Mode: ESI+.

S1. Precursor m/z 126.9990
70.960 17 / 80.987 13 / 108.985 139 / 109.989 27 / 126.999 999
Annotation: Likely inorganic or metal-containing ion. Retention 48 s.

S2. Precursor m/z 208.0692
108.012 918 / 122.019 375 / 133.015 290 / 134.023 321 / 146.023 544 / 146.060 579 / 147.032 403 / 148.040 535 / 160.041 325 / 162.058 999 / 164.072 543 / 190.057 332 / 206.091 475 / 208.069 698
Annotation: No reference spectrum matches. No formula scored well. Losses from the precursor: H2O to 190.057. Retention 51 s.

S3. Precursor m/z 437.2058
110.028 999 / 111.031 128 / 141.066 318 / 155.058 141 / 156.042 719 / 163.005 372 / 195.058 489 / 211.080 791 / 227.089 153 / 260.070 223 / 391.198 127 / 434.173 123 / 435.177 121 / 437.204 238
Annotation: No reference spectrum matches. No formula scored well. Losses from the precursor: CH2O2 to 391.198. Fragments with one fitting formula: 141.066 C6H9N2O2+. Retention 59 s.

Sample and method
Organism or sample type: Pseudomonas fluorescens
Acquired on: impact HD
Preparation in this study: Extraction with 50% methanol-water; UPLC with Kinetex 1.7 um C18 column (50x2.1 mm); Bruker Maxis Impact Q-TOF, ESI positive mode, MS/MS.
Material: ground coffee culture extract
Extract: 50% methanol in water
Time: day 4
Data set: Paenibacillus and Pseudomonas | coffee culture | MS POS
